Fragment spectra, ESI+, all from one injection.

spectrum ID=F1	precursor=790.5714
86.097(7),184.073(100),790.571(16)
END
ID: Ion formula probably C46H81NO7P+. A better scan would help confirm this. (p = 0.75). Retention time: 22.4 min.
Peak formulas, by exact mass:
- 86.097 C5H12N+
- 790.571 precursor

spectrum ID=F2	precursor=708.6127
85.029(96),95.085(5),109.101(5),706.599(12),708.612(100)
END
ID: Ion formula probably C43H82NO6+. A better scan would help confirm this. (p = 0.71). Retention time: 23.4 min.
Peak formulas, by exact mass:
- 85.029 C4H5O2+
- 95.085 C7H11+
- 109.101 C8H13+
- 708.612 precursor

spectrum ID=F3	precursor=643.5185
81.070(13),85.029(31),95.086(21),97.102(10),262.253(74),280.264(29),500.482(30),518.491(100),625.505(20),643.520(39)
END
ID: Ion C36H72N2O5P+, likely [M+H]+ of C36H71N2O5P; structure open. (p = 0.72). Retention time: 20.3 min.
Peak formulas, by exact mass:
- 81.070 C6H9+
- 85.029 C4H5O2+
- 95.086 C7H11+
- 97.102 C7H13+
- 262.253 C18H32N+
- 280.264 C18H34NO+
- 500.482 C34H62NO+ loss of C2H10NO4P
- 518.491 C34H64NO2+ loss of C2H8NO3P
- 625.505 C36H70N2O4P+ loss of H2O
- 643.520 precursor
Structure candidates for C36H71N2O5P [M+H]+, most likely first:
- CCCCCCCCCC=CCCC=CC(O)C(COP(=O)(O)CCN)NC(=O)CCCCCCCCCCCCCCC (57%)
- not listed (43%)

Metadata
Organism: Orbicella faveolata
MS platform: impact II
Study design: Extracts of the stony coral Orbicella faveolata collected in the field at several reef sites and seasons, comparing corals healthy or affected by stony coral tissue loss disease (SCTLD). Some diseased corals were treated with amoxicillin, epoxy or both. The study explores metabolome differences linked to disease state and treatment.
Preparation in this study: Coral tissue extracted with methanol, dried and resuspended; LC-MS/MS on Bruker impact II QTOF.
Health: healthy (SCTLD absent)
Time: Summer
Material: coral tissue extract
Setting: Looe
Title: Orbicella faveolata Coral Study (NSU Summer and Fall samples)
